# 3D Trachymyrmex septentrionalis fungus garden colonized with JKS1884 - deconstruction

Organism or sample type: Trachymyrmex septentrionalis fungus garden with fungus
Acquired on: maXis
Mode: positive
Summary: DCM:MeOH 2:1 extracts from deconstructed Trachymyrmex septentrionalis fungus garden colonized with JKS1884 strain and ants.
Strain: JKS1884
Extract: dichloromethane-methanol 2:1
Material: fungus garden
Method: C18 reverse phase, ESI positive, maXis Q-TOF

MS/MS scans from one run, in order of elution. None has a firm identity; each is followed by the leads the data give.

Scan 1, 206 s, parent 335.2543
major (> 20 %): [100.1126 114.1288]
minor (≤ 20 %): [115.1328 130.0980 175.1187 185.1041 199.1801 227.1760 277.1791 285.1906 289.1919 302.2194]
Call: By mass alone: 114.1288 C7H16N+, 100.1126 C6H14N+.

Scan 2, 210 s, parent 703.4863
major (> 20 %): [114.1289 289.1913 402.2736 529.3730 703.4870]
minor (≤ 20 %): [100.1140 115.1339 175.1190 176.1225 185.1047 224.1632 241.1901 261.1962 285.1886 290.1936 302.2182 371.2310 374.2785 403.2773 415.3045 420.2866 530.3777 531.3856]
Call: Tentative composition C36H63N8O6+.
Peak assignments: 114.1289 C7H16N+; 175.1190 C6H15N4O2+; 261.1962 C16H25N2O+; 285.1886 C8H25N6O5+; 289.1913 C17H25N2O2+; 302.2182 C13H28N5O3+; 420.2866 C23H38N3O4+; 703.4870 C36H63N8O6+ precursor
Ranked candidates for C36H62N8O6 [M+H]+: CCC(C)C(C(=O)NC(CCCN=C(N)N)C(=O)O)N(C)C(=O)C(CC(C)C)NC(=O)C(Cc1ccccc1)NC(=O)C(CC(C)C)N(C)C (0.17); none of these (0.83)

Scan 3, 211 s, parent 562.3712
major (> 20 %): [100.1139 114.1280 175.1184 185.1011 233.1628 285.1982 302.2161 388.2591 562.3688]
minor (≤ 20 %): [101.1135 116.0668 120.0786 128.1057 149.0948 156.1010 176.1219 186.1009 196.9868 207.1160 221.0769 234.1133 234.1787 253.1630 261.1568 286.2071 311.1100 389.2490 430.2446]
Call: By mass alone: 114.1280 C7H16N+.

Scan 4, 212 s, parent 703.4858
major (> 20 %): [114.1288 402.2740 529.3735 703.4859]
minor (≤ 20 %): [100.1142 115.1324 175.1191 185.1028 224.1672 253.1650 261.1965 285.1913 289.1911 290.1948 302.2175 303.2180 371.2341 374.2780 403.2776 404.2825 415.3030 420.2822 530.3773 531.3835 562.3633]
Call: Tentative composition C36H63N8O6+.
Peak assignments: 114.1288 C7H16N+; 175.1191 C6H15N4O2+; 185.1028 C7H13N4O2+; 261.1965 C16H25N2O+; 289.1911 C17H25N2O2+; 371.2341 C22H31N2O3+; 415.3030 C19H39N6O4+; 703.4859 C36H63N8O6+ precursor
Ranked candidates for C36H62N8O6 [M+H]+: CCC(C)C(C(=O)NC(CCCN=C(N)N)C(=O)O)N(C)C(=O)C(CC(C)C)NC(=O)C(Cc1ccccc1)NC(=O)C(CC(C)C)N(C)C (0.17); none of these (0.83)

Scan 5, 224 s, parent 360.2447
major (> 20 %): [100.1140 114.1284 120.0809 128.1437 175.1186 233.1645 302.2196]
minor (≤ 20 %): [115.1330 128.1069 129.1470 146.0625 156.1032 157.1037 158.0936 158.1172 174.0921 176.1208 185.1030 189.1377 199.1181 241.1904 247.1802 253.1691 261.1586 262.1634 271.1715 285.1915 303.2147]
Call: By mass alone: 128.1437 C8H18N+, 120.0809 C8H10N+, 114.1284 C7H16N+. Often a marker: 120.0809 (phenylalanine immonium); isomers are possible.

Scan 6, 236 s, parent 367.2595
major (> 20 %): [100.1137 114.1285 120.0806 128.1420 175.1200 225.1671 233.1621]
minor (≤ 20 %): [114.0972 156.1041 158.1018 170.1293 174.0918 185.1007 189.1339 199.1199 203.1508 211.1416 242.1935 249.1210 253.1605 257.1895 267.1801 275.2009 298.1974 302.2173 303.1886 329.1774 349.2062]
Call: By mass alone: 120.0806 C8H10N+, 114.1285 C7H16N+. Often a marker: 120.0806 (phenylalanine immonium); isomers are possible.

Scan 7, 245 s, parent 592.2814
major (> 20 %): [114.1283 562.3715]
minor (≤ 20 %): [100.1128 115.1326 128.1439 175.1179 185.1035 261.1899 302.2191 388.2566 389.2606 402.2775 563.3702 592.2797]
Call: By mass alone: 128.1439 C8H18N+, 114.1283 C7H16N+, 100.1128 C6H14N+.

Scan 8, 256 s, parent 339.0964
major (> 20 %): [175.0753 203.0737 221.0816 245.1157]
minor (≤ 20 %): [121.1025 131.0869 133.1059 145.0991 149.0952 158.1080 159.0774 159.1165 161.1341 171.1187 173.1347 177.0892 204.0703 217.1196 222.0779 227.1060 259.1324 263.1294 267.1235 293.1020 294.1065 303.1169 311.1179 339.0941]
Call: Likely Heptelidic acid chlorohydrin, CC(C)C1CCC(O)(CCl)C2C(=O)OCC(C(=O)O)=CC12 or a close isomer (C15H21ClO5, [M+Na]+). Class: Prenol lipids.
Peak assignments: 159.0774 C9H12NaO+; 159.1165 C12H15+; 175.0753 C11H11O2+; 177.0892 C9H14NaO2+; 217.1196 C12H18NaO2+; 221.0816 C12H13O4+; 245.1157 C13H18NaO3+; 259.1324 C14H20NaO3+; 263.1294 C15H19O4+; 267.1235 C14H19O5+; 339.0941 C15H21ClNaO5+ precursor
Ranked candidates for C15H21ClO5 [M+Na]+: Heptelidic acid chlorohydrin, CC(C)C1CCC(O)(CCl)C2C(=O)OCC(C(=O)O)=CC12 (0.48); none of these (0.52)

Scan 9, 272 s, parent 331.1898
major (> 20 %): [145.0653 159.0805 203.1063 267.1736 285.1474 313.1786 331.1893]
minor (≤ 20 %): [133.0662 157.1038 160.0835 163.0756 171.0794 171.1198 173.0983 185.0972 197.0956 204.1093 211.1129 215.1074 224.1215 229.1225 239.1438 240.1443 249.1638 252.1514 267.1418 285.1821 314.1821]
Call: Likely 15-Hydroxy-7-oxodehydroabietic acid, CC(C)(O)c1ccc2c(c1)C(=O)CC1C(C)(C(=O)O)CCCC21C or a close isomer (C20H26O4, [M+H]+). Class: Prenol lipids.
Peak assignments: 145.0653 C10H9O+; 159.0805 C11H11O+; 163.0756 C10H11O2+; 185.0972 C13H13O+; 197.0956 C14H13O+; 203.1063 C13H15O2+; 211.1129 C15H15O+; 215.1074 C14H15O2+; 229.1225 C15H17O2+; 239.1438 C17H19O+; 249.1638 C19H21+; 252.1514 C18H20O+•; 267.1736 C19H23O+; 285.1474 C18H21O3+; 313.1786 C20H25O3+; 331.1893 C20H27O4+ precursor
Ranked candidates for C20H26O4 [M+H]+: 15-Hydroxy-7-oxodehydroabietic acid, CC(C)(O)c1ccc2c(c1)C(=O)CC1C(C)(C(=O)O)CCCC21C (0.46); CC(CO)c1ccc2c(c1)C(=O)CC1C(C)(C(=O)O)CCCC21C (in silico) (0.03); none of these (0.51)

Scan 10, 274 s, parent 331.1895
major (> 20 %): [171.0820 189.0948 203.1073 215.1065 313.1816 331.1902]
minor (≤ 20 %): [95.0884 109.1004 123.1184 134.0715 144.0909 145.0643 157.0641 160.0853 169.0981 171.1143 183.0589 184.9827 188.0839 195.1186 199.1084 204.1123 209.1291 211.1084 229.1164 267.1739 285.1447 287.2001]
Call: Likely formula C20H26O4 ([M+H]+, ion C20H27O4+).
Peak assignments: 145.0643 C10H9O+; 157.0641 C11H9O+; 188.0839 C12H12O2+•; 203.1073 C13H15O2+; 215.1065 C14H15O2+; 267.1739 C19H23O+; 287.2001 C19H27O2+; 313.1816 C20H25O3+; 331.1902 C20H27O4+ precursor

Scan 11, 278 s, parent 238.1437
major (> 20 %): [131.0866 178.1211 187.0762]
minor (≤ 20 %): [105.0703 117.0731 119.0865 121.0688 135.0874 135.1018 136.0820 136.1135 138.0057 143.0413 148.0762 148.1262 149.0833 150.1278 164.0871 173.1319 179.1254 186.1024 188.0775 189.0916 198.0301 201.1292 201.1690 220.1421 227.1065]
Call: The ion is C13H20NO3+.

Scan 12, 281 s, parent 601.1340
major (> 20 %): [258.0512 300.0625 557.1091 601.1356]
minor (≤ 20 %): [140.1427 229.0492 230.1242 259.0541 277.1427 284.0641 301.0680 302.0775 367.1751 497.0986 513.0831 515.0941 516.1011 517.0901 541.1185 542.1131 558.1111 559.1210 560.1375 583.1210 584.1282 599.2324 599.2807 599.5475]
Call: Candidate ion formulas, none certain: C25H30O15P+ (89% of fragment height).

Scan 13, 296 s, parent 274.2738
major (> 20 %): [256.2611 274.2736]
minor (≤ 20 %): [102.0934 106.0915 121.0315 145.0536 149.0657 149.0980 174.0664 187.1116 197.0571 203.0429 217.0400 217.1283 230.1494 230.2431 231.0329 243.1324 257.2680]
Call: Tentative composition C16H36NO2+.

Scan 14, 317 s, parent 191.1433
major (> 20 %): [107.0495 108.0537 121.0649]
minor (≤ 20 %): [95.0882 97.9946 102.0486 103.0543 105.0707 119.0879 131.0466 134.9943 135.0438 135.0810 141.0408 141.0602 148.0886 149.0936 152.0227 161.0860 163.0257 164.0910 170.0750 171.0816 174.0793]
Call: Tentative composition C13H19O+. This spectrum alone may not be enough to confirm it.
Peak assignments: 103.0543 C8H7+; 105.0707 C8H9+; 107.0495 C7H7O+; 121.0649 C8H9O+; 135.0810 C9H11O+

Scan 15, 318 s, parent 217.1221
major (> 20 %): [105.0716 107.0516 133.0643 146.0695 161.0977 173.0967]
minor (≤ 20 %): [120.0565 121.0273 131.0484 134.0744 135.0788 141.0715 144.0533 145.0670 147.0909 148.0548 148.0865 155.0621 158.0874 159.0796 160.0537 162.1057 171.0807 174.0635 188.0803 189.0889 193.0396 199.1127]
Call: Tentative composition C14H17O2+. Much of the strong signal is not assigned to this ion.

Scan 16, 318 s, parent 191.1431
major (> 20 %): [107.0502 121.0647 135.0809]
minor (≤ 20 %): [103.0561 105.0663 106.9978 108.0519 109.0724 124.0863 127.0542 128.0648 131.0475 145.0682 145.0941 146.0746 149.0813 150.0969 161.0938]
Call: The ion is C13H19O+. This scan alone may not settle the call.
Peak assignments: 107.0502 C7H7O+; 121.0647 C8H9O+; 135.0809 C9H11O+

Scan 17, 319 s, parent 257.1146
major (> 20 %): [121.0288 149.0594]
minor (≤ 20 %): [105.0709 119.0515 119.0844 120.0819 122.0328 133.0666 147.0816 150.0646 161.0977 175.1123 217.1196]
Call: Tentative composition C14H18NaO3+. May be an in-source fragment.
Peak assignments: 121.0288 C7H5O2+; 147.0816 C10H11O+; 149.0594 C9H9O2+; 175.1123 C12H15O+

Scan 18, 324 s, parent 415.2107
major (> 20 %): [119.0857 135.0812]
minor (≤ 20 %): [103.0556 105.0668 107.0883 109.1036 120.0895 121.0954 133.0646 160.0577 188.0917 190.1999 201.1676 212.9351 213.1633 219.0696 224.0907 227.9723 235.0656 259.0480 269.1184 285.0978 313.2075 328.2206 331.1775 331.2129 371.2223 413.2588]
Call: Likely formula C24H30O6 ([M+H]+, ion C24H31O6+).
Peak assignments: 119.0857 C9H11+; 133.0646 C9H9O+; 135.0812 C9H11O+; 213.1633 C16H21+; 269.1184 C17H17O3+; 371.2223 C23H31O4+
Ranked candidates for C24H30O6 [M+H]+: Dimethyldibenzylidene sorbitol, Cc1ccc(C2OC3COC(c4ccc(C)c(C)c4)OC3C(C(O)CO)O2)cc1C (0.14); none of these (0.86)

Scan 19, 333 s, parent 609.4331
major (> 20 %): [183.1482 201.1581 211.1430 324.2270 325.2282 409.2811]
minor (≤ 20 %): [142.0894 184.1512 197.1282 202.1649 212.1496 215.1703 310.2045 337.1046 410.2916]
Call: Likely formula C31H56N6O6 ([M+H]+, ion C31H57N6O6+).
Peak assignments: 197.1282 C10H17N2O2+; 211.1430 C9H17N5O+•; 409.2811 C21H37N4O4+; 410.2916 C23H40NO5+
Ranked candidates for C31H56N6O6 [M+H]+: CCC(C)C(NC(=O)C1CCCN1)C(=O)NC(CC(C)C)C(=O)NC(C)(C)C(=O)N1CCCC1C(=O)NC(CO)C(C)C (0.12); none of these (0.88)
